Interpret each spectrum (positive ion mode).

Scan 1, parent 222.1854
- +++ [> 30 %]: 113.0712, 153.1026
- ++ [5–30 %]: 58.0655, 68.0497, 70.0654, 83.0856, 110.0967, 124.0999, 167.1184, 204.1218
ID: C14H24NO+; most likely C14H23NO as [M+H]+. No structure assigned. Much of the strong signal is not assigned to this ion. Observed at 732 s.

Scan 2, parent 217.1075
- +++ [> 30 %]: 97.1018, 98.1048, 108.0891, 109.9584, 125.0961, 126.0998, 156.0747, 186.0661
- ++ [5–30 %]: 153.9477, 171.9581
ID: Ion formula probably C10H17O5+. This spectrum alone may not be enough to confirm it. Much of the strong signal is not assigned to this ion. Observed at 732 s.

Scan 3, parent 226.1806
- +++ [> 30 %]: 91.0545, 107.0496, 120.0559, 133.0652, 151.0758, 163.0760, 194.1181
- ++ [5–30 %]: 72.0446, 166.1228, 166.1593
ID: Composition C13H24NO2+; not identified further. A better scan would help confirm this. Observed at 734 s.

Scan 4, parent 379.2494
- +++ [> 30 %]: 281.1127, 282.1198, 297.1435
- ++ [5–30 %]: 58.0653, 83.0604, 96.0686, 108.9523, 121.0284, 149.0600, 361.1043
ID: Low-mass fragments fit 121.0284 C7H5O2+, 83.0604 C4H7N2+, 58.0653 C3H8N+. Observed at 736 s.

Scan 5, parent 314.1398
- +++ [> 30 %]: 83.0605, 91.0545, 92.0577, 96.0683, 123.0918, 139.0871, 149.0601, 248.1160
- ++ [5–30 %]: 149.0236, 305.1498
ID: Low-mass fragments fit 139.0871 C7H11N2O+, 123.0918 C7H11N2+, 91.0545 C7H7+, 83.0605 C4H7N2+. Observed at 744 s.

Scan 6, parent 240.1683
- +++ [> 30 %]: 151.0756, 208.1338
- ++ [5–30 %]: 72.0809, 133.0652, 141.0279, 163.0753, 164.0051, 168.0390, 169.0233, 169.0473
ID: Low-mass fragments fit 72.0809 C4H10N+. Observed at 748 s.

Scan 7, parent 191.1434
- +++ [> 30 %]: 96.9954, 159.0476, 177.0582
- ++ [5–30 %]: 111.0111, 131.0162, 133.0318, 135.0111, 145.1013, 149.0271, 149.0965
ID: Ion formula probably C13H19O+. Much of the strong signal is not assigned to this ion. Observed at 751 s.

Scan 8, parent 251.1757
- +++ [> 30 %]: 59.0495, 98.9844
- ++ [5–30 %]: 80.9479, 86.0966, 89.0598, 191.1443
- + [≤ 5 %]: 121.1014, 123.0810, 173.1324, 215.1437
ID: Low-mass fragments fit 89.0598 C4H9O2+, 86.0966 C5H12N+, 59.0495 C3H7O+. Observed at 752 s.

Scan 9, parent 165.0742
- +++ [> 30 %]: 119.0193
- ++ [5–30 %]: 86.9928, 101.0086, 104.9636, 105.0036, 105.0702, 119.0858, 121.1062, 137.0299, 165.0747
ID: Low-mass fragments fit 119.0858 C9H11+, 105.0702 C8H9+. Observed at 752 s.

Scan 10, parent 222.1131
- +++ [> 30 %]: 58.0656 [C3H8N+ loss of C9H8O3], 119.0495 [C8H7O+ loss of C4H9NO2], 124.1001, 149.0603 [C9H9O2+ loss of C3H7NO], 167.1183, 222.1134 [precursor]
- ++ [5–30 %]: 110.0842, 111.0919, 163.0395 [C9H7O3+ loss of C3H9N], 178.1240 [C11H16NO+ loss of CO2]
ID: C12H16NO3+; most likely C12H15NO3 as [M+H]+. No structure assigned. Observed at 754 s.

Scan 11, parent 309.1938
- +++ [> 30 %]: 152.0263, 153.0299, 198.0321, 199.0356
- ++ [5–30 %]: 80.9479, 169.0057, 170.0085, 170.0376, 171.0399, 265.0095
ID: Low-mass fragments fit 153.0299 C6H5N2O3+. Observed at 755 s.

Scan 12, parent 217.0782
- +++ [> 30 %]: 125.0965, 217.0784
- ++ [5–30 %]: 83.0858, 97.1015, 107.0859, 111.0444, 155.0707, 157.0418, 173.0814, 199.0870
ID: Ion formula probably C13H14OP+. This spectrum alone may not be enough to confirm it. Observed at 757 s.

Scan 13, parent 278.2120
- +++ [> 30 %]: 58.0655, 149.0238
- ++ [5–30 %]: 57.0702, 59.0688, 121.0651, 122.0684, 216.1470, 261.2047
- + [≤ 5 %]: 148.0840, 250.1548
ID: Composition C17H28NO2+; not identified further. Much of the strong signal is not assigned to this ion. Observed at 762 s.

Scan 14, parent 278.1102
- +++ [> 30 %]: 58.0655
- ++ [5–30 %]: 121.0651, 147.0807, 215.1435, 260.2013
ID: Low-mass fragments fit 121.0651 C8H9O+, 58.0655 C3H8N+. Observed at 762 s.

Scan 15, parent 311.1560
- +++ [> 30 %]: 109.0452 [C7H6F+ fluorobenzyl], 110.0484 [C5H6N2O+•], 263.1068
- ++ [5–30 %]: 89.0598, 116.0497 [C8H6N+ loss of C11H14FNO], 117.0531, 231.0458, 235.0756, 248.0832, 294.1491
ID: [M+H]+ of C19H19FN2O, probably N-desmethyl-citalopram, CNCCCC1(c2ccc(F)cc2)OCc2cc(C#N)ccc21. Observed at 763 s.
Ranked candidates for C19H19FN2O [M+H]+: N-desmethyl-citalopram, CNCCCC1(c2ccc(F)cc2)OCc2cc(C#N)ccc21: 0.80 | other: 0.20

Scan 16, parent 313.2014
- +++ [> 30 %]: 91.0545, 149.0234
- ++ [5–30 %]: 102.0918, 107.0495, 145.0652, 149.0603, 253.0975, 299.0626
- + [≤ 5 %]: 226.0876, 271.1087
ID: Low-mass fragments fit 107.0495 C7H7O+, 102.0918 C5H12NO+, 91.0545 C7H7+. Observed at 764 s.

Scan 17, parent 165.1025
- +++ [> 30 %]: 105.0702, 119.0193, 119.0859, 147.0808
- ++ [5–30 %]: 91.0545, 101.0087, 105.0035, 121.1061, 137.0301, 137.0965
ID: Composition C9H13N2O+; not identified further. Observed at 765 s.

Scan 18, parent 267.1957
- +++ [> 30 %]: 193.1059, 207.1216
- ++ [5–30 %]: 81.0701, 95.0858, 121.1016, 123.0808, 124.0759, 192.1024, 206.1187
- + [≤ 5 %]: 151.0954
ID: Low-mass fragments fit 123.0808 C8H11O+, 121.1016 C9H13+, 95.0858 C7H11+, 81.0701 C6H9+. Observed at 769 s.

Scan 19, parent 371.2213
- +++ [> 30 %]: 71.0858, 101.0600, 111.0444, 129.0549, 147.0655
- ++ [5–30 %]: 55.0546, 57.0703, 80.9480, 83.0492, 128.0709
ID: Tentative formulas, best first: C16H36O7P+ (score 0.09, explains 76%). Low-mass fragments fit 147.0655 C6H11O4+, 129.0549 C6H9O3+, 128.0709 C6H10NO2+, 111.0444 C6H7O2+, 101.0600 C5H9O2+, 83.0492 C5H7O+, 71.0858 C5H11+, 57.0703 C4H9+, 55.0546 C4H7+. Observed at 771 s.

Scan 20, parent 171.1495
- +++ [> 30 %]: 72.0446 [C3H6NO+ loss of C6H13N], 89.0712 [C3H9N2O+ loss of C6H10], 171.1495 [precursor]
- ++ [5–30 %]: 69.0702 [C5H9+ loss of C4H10N2O], 83.0858 [C6H11+ loss of C3H8N2O], 97.0651 [C6H9O+ loss of C3H10N2]
- + [≤ 5 %]: 93.0702 [C7H9+ loss of C2H10N2O], 111.0809 [C7H11O+ loss of C2H8N2], 139.1317, 143.0859
ID: C9H19N2O+; most likely C9H18N2O as [M+H]+. No structure assigned. Observed at 773 s.
Ranked candidates for C9H18N2O [M+H]+: 3-Cyclohexyl-1,1-dimethylurea, CN(C)C(=O)NC1CCCCC1: 0.46 | other: 0.54

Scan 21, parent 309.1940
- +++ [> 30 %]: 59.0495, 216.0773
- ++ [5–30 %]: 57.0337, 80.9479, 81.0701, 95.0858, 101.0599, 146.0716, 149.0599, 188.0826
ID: Low-mass fragments fit 146.0716 C8H8N3+, 101.0599 C5H9O2+, 95.0858 C7H11+, 81.0701 C6H9+, 59.0495 C3H7O+, 57.0337 C3H5O+. Observed at 776 s.

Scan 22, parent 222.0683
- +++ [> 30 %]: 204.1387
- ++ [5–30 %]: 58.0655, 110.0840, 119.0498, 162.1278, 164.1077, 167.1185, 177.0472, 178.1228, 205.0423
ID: Ion formula probably C12H13ClNO+. This spectrum alone may not be enough to confirm it. Much of the strong signal is not assigned to this ion. Observed at 777 s.

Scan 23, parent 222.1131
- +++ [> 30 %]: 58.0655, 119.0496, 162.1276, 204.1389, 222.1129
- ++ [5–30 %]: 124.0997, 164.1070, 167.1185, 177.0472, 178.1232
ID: C12H16NO3+; most likely C12H15NO3 as [M+H]+. No structure assigned. Observed at 779 s.

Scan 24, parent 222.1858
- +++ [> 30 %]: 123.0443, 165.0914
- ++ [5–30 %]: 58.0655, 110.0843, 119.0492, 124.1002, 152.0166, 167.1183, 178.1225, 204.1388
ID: Ion formula probably C14H24NO+. This spectrum alone may not be enough to confirm it. Much of the strong signal is not assigned to this ion. Observed at 784 s.

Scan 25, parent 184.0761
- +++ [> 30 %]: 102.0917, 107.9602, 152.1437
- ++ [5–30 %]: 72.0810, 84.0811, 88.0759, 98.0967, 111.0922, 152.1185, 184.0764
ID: Low-mass fragments fit 111.0922 C6H11N2+, 88.0759 C4H10NO+. Observed at 785 s.

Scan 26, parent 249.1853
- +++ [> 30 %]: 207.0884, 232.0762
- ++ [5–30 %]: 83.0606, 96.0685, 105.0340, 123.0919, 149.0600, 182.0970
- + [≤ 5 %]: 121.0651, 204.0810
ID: Unassigned. Observed at 787 s.

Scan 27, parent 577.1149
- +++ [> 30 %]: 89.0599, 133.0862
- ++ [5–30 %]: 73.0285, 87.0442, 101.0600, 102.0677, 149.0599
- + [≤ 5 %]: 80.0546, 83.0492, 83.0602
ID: Tentative formulas, best first: C33H21O10+ (score 0.69, explains 88%). If right, neutral C33H20O10, [M+H]+. If C33H21O10+: fragments: 149.0599 C9H9O2+, 83.0492 C5H7O+, 73.0285 C3H5O2+. Observed at 787 s.

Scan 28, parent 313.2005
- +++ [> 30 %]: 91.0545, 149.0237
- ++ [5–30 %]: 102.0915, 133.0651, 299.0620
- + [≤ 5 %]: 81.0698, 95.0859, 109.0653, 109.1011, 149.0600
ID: Low-mass fragments fit 102.0915 C5H12NO+, 91.0545 C7H7+. Observed at 788 s.

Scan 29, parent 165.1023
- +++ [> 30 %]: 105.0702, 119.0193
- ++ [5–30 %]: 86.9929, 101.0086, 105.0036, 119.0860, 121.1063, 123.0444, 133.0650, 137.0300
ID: Low-mass fragments fit 119.0860 C9H11+, 105.0702 C8H9+. Observed at 788 s.

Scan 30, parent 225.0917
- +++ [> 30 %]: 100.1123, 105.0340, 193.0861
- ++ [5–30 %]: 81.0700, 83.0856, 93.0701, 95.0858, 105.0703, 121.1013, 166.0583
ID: Ion formula probably C15H13O2+. This spectrum alone may not be enough to confirm it. Observed at 793 s.

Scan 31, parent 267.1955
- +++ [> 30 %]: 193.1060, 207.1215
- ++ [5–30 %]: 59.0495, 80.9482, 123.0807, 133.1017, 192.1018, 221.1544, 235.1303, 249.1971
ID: Precursor loses C2H6O to 221.1544. Low-mass fragments fit 133.1017 C10H13+, 123.0807 C8H11O+, 59.0495 C3H7O+. Observed at 798 s.

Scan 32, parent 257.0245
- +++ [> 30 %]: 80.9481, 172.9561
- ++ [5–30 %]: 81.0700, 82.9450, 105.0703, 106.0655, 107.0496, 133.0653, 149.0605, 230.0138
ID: Low-mass fragments fit 107.0496 C7H7O+, 106.0655 C7H8N+, 105.0703 C8H9+. Observed at 800 s.

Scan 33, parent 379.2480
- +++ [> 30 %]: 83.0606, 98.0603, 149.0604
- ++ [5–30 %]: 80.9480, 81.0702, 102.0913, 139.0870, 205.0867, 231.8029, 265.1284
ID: Low-mass fragments fit 139.0870 C7H11N2O+, 102.0913 C5H12NO+, 98.0603 C5H8NO+, 83.0606 C4H7N2+, 81.0702 C6H9+. Observed at 804 s.

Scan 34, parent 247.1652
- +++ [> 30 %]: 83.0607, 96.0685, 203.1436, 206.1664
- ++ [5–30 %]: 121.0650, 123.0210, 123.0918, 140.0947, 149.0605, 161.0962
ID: Low-mass fragments fit 83.0607 C4H7N2+. Observed at 807 s.

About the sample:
Instrument: Q Exactive
Preparation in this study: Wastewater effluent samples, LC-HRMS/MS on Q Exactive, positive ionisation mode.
This injection: material: wastewater effluent; method: positive mode LC-MS/MS Q Exactive
Title: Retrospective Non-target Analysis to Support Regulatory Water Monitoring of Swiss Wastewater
Keywords: wastewater, wastewater effluent
